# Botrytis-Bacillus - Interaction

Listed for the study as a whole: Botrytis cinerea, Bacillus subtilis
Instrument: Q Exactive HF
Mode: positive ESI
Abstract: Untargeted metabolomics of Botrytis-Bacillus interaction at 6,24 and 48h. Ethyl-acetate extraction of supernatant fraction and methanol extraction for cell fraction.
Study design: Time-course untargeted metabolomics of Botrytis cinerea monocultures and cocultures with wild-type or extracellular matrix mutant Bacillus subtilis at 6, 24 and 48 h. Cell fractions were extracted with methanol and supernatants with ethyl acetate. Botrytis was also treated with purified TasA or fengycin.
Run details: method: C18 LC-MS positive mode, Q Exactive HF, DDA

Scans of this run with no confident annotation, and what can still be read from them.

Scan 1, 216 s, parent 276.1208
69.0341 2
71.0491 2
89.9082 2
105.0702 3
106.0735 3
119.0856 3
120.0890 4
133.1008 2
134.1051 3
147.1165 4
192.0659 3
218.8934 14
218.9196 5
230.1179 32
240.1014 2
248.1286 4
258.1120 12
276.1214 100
The ion is C13H19NNaO4+. Another ion of the same compound would help confirm this.

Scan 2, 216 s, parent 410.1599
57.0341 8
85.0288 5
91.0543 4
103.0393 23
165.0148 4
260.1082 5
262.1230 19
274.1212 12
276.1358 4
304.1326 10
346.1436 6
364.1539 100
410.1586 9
Tentative composition C23H24NO6+.

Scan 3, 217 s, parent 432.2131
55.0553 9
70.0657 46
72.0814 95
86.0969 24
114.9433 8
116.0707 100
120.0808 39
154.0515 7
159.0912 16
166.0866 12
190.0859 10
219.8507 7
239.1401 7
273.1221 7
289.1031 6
Tentative composition C22H30N3O6+.
Peak assignments: 239.1401 C12H19N2O3+; 190.0859 C11H12NO2+; 166.0866 C9H12NO2+; 159.0912 C10H11N2+; 120.0808 C8H10N+; 116.0707 C5H10NO2+; 86.0969 C5H12N+; 72.0814 C4H10N+; 70.0657 C4H8N+; 55.0553 C4H7+

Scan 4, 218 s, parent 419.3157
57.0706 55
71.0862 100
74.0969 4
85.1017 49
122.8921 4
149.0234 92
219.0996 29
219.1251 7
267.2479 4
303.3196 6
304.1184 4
Ion C26H43O4+, likely [M+H]+ of C26H42O4; structure open. Class: Benzene and substituted derivatives.
Chance of each structure for C26H42O4 [M+H]+: Diisononyl phthalate, CC(C)CCCCCCOC(=O)c1ccccc1C(=O)OCCCCCCC(C)C: 0.30; Bis(3,5,5-trimethylhexyl) phthalate, CC(CCOC(=O)c1ccccc1C(=O)OCCC(C)CC(C)(C)C)CC(C)(C)C: 0.05; bis(2,4-dimethylheptyl) benzene-1,2-dicarboxylate, CCCC(C)CC(C)COC(=O)c1ccccc1C(=O)OCC(C)CC(C)CCC: 0.03; none of these: 0.62
Peak assignments: 149.0234 C8H5O3+; 85.1017 C6H13+; 71.0862 C5H11+; 57.0706 C4H9+

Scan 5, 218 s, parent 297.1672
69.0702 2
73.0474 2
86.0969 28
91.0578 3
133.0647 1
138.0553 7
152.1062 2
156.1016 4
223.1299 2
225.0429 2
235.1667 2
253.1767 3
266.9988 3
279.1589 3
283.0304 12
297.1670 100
Small ions: 86.0969 C5H12N+, 69.0702 C5H9+. Commonly read as 86.0969 (leucine or isoleucine immonium), though other structures fit.

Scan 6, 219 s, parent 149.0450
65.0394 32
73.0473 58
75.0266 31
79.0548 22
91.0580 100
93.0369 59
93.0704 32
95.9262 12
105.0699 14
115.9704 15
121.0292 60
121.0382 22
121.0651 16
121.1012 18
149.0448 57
Tentative composition C5H9O5+. This scan alone may not settle the call. Much of the strong signal is not assigned to this ion.

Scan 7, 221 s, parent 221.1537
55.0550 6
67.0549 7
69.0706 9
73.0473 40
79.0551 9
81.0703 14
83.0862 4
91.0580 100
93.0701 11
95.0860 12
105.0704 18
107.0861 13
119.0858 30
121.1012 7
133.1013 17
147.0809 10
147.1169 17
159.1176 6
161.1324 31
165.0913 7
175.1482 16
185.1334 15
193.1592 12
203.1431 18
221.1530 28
The ion is C14H21O2+.
Peak assignments: 221.1530 precursor; 203.1431 C14H19O+; 193.1592 C13H21O+; 185.1334 C14H17+; 175.1482 C13H19+; 165.0913 C10H13O2+; 161.1324 C12H17+; 159.1176 C12H15+; 147.1169 C11H15+; 147.0809 C10H11O+; 133.1013 C10H13+; 121.1012 C9H13+; 119.0858 C9H11+; 107.0861 C8H11+; 105.0704 C8H9+; 95.0860 C7H11+; 93.0701 C7H9+; 83.0862 C6H11+; 81.0703 C6H9+; 79.0551 C6H7+; 69.0706 C5H9+; 67.0549 C5H7+; 55.0550 C4H7+

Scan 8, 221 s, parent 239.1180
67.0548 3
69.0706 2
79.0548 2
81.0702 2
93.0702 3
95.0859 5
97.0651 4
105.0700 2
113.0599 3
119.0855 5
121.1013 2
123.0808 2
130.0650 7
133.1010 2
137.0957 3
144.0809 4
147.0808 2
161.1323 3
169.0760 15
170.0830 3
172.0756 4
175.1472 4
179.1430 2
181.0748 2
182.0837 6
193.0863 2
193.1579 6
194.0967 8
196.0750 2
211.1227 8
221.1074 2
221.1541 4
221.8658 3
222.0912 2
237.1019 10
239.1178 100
Ion C15H15N2O+, likely [M+H]+ of C15H14N2O; structure open.
Peak assignments: 239.1178 precursor; 222.0912 C15H12NO+; 221.1074 C15H13N2+; 211.1227 C14H15N2+; 194.0967 C14H12N+; 182.0837 C12H10N2+•; 172.0756 C11H10NO+; 169.0760 C11H9N2+; 147.0808 C10H11O+; 144.0809 C10H10N+; 130.0650 C9H8N+; 123.0808 C8H11O+; 119.0855 C9H11+; 105.0700 C8H9+; 97.0651 C6H9O+; 95.0859 C7H11+; 93.0702 C7H9+; 81.0702 C6H9+; 79.0548 C6H7+; 69.0706 C5H9+; 67.0548 C5H7+

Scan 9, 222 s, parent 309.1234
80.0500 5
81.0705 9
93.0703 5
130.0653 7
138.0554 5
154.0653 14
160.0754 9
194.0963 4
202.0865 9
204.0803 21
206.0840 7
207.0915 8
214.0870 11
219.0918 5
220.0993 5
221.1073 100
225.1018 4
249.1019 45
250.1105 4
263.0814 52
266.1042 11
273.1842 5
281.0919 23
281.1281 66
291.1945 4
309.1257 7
Ion C18H17N2O3+, likely [M+H]+ of C18H16N2O3; structure open.
Peak assignments: 309.1257 precursor; 281.1281 C17H17N2O2+; 281.0919 C16H13N2O3+; 263.0814 C16H11N2O2+; 249.1019 C16H13N2O+; 225.1018 C14H13N2O+; 221.1073 C15H13N2+; 219.0918 C15H11N2+; 214.0870 C13H12NO2+; 207.0915 C14H11N2+; 204.0803 C15H10N+; 202.0865 C12H12NO2+; 194.0963 C14H12N+; 160.0754 C10H10NO+; 154.0653 C11H8N+; 138.0554 C7H8NO2+; 130.0653 C9H8N+; 93.0703 C7H9+; 81.0705 C6H9+; 80.0500 C5H6N+

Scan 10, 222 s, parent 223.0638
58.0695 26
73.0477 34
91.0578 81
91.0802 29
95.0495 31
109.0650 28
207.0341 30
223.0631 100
Reads as siloxane background ion. This scan alone may not settle the call.

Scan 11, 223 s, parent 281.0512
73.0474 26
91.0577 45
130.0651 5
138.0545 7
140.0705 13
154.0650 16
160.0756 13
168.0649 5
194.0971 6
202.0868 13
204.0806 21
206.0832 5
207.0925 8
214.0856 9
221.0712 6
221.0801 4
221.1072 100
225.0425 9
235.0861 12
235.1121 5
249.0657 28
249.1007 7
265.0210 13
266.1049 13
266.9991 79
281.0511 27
Reads as siloxane background ion.

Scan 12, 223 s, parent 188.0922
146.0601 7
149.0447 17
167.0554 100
Reads as siloxane background ion.

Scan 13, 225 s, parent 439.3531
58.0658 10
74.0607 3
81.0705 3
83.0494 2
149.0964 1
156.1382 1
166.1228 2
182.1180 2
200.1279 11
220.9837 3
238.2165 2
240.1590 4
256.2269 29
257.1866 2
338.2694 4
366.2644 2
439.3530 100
Tentatively CC1(C)CC2(CC(C)(C)N1)OC1(CCCCCCCCCCC1)N(CC(O)CO)C2=O (C25H46N2O4, [M+H]+). Class: Azaspirodecane derivatives.
Chance of each structure for C25H46N2O4 [M+H]+: CC1(C)CC2(CC(C)(C)N1)OC1(CCCCCCCCCCC1)N(CC(O)CO)C2=O: 0.62; none of these: 0.38
Peak assignments: 439.3530 precursor; 366.2644 C21H36NO4+; 338.2694 C20H36NO3+; 257.1866 C13H25N2O3+; 256.2269 C15H30NO2+; 240.1590 C13H22NO3+; 238.2165 C15H28NO+; 200.1279 C10H18NO3+; 182.1180 C10H16NO2+; 166.1228 C10H16NO+; 156.1382 C9H18NO+; 149.0964 C10H13O+; 83.0494 C5H7O+; 81.0705 C6H9+; 74.0607 C3H8NO+; 58.0658 C3H8N+

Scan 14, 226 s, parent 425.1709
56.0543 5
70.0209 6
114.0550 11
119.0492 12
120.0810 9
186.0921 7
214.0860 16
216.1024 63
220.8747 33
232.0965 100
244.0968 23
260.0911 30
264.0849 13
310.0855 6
Ion C23H25N2O6+, likely [M+H]+ of C23H24N2O6; structure open. Class: Carboxylic acids and derivatives.
Peak assignments: 244.0968 C14H14NO3+; 232.0965 C13H14NO3+; 216.1024 C13H14NO2+; 214.0860 C13H12NO2+; 186.0921 C12H12NO+; 120.0810 C8H10N+; 119.0492 C8H7O+; 114.0550 C5H8NO2+

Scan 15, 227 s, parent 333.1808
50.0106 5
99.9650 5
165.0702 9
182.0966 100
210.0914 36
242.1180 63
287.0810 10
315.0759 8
Tentative composition C18H25N2O4+.
Peak assignments: 242.1180 C15H16NO2+; 182.0966 C13H12N+; 165.0702 C13H9+
